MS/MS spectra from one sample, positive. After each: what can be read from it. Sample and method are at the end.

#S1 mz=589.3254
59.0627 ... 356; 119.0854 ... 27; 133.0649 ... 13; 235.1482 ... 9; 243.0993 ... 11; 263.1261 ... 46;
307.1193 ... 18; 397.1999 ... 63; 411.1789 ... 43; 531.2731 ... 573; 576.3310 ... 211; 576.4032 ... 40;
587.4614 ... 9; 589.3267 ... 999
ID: Tentative composition C35H45N2O6+. This ion alone may not settle the call. RT 2.9 min.
Annotated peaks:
119.0854: C9H11+
397.1999: C24H29O5+
411.1789: C24H27O6+
531.2731: C33H39O6+ (loss of C2H6N2)
589.3267: C35H45N2O6+ precursor

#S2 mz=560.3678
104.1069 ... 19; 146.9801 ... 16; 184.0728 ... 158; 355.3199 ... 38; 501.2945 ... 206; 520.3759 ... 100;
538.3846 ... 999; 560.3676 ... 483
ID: Ion formula C27H56NNaO7P+; adduct and structure open. Much of the strong signal is not assigned to this ion. RT 2.9 min.

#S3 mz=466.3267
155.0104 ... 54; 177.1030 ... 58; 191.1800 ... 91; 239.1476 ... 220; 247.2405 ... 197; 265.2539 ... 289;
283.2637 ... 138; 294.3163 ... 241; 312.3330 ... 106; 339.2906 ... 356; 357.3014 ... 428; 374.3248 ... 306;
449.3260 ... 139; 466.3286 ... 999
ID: C23H49NO6P+; most likely C23H48NO6P as [M+H]+. No structure assigned. This scan alone may not settle the call. RT 3.0 min.
Annotated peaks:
155.0104: C3H8O5P+
191.1800: C14H23+
247.2405: C18H31+
265.2539: C18H33O+
283.2637: C18H35O2+
294.3163: C20H40N+
339.2906: C21H39O3+
466.3286: C23H49NO6P+ precursor

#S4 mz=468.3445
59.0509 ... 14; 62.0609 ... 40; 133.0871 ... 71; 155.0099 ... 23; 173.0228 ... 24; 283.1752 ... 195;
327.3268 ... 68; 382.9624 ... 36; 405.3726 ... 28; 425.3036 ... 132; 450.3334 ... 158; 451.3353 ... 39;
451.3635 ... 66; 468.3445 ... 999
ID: Ion formula C23H51NO6P+; adduct and structure open. Class: Glycerophospholipids. RT 3.0 min.
Annotated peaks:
62.0609: C2H8NO+
155.0099: C3H8O5P+
327.3268: C21H43O2+
425.3036: C21H46O6P+ (loss of C2H5N)
450.3334: C23H49NO5P+ (loss of H2O)
468.3445: C23H51NO6P+ precursor

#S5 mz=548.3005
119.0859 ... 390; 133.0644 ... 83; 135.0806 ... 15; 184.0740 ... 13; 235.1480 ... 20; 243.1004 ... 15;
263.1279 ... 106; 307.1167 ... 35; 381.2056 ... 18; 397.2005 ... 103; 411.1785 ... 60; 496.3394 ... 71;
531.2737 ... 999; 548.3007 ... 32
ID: C33H42NO6+; most likely C33H38O6 as [M+NH4]+. No structure assigned. RT 3.0 min.
Annotated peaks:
119.0859: C9H11+
133.0644: C9H9O+
263.1279: C15H19O4+
397.2005: C24H29O5+
411.1785: C24H27O6+
531.2737: C33H39O6+ (loss of NH3)
548.3007: C33H42NO6+ precursor

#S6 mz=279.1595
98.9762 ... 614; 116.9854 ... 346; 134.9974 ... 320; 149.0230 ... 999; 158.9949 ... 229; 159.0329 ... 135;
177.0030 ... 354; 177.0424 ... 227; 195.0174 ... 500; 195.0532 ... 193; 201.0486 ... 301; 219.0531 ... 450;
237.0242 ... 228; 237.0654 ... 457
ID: C16H23O4+; most likely C16H22O4 as [M+H]+. No structure assigned. Much of the strong signal is not assigned to this ion. RT 3.0 min.

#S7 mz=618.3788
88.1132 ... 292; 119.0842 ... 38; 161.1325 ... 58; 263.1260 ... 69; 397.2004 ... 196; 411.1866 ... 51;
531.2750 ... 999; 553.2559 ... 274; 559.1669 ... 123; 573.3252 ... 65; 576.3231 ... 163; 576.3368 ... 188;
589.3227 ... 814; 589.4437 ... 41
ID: By mass alone: 161.1325 C12H17+, 88.1132 C5H14N+. RT 3.1 min.

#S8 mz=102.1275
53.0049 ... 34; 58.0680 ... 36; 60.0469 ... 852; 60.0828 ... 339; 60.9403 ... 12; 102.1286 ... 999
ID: Tentative composition C6H16N+. RT 3.1 min.

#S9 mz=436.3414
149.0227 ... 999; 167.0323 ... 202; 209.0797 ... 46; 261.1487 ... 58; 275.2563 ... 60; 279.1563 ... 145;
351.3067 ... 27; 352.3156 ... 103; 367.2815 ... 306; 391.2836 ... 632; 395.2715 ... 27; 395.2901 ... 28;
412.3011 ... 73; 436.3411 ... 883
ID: C26H46NO4+; most likely C26H42O4 as [M+NH4]+. No structure assigned. Class: Benzene and substituted derivatives. This scan alone may not settle the call. RT 3.1 min.
Annotated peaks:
149.0227: C8H5O3+
209.0797: C11H13O4+
275.2563: C16H35O3+
391.2836: C24H39O4+ (loss of C2H7N)
436.3411: C26H46NO4+ precursor

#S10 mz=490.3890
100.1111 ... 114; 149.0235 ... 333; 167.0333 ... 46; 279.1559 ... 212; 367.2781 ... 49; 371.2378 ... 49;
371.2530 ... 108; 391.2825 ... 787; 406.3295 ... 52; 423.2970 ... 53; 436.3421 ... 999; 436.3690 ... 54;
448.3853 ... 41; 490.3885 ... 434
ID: Tentative composition C30H52NO4+. RT 3.2 min.
Annotated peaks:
100.1111: C6H14N+
149.0235: C8H5O3+
167.0333: C8H7O4+
391.2825: C24H39O4+ (loss of C6H13N)
406.3295: C25H44NO3+ (loss of C5H8O)
436.3421: C26H46NO4+ (loss of C4H6)
490.3885: C30H52NO4+ precursor

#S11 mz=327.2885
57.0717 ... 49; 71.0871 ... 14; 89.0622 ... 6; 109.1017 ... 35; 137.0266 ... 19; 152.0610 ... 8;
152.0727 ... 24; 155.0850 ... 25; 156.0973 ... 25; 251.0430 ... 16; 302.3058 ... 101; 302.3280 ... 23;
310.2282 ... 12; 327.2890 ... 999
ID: Tentative composition C20H39O3+. This scan alone may not settle the call. RT 3.2 min.

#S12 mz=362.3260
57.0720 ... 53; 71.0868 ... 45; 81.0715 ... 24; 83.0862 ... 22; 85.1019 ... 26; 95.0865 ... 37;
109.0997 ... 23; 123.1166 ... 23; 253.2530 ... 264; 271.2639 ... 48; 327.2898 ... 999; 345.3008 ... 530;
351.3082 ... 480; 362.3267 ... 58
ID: Likely the lipid MG 17:0 (C20H40O4, [M+NH4]+). RT 3.2 min.
Annotated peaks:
253.2530: C17H33O+
271.2639: C17H35O2+ (loss of C3H9NO2)
327.2898: C20H39O3+ (loss of H2O + NH3)
345.3008: C20H41O4+ (loss of NH3)
362.3267: C20H44NO4+ precursor

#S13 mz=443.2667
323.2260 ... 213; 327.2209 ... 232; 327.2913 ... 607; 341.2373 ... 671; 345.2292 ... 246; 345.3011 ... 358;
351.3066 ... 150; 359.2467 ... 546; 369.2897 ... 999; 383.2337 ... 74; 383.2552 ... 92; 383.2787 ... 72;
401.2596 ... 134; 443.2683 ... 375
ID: Tentative composition C25H41NaO3P+. Possibly formed in the source. RT 3.2 min.

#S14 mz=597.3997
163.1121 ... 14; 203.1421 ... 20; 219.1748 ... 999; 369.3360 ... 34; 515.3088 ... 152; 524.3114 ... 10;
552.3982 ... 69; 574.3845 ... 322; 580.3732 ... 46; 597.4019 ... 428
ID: Tentative composition C34H53N4O5+. RT 3.2 min.
Ranked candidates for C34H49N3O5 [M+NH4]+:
Cn1c(=O)n(Cc2cc(C(C)(C)C)c(O)c(C(C)(C)C)c2)c(=O)n(Cc2cc(C(C)(C)C)c(O)c(C(C)(C)C)c2)c1=O (50%)
not listed (50%)
Annotated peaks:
219.1748: C15H23O+
580.3732: C34H50N3O5+ (loss of NH3)
597.4019: C34H53N4O5+ precursor

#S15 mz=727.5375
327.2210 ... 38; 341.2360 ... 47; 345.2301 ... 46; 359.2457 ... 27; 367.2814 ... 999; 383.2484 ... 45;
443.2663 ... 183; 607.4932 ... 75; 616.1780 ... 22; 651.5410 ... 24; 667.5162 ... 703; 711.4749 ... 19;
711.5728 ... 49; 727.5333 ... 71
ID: Losses from the precursor: C2H4O2 to 667.5162. Tentative formulas, best first: C40H76N2O7P+ (score 0.16, explains 89%). RT 3.2 min.

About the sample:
Organism or sample type: Mus musculus
Time: 10 months
Treatment: maternal control diet, no BPA
Material: plasma
Data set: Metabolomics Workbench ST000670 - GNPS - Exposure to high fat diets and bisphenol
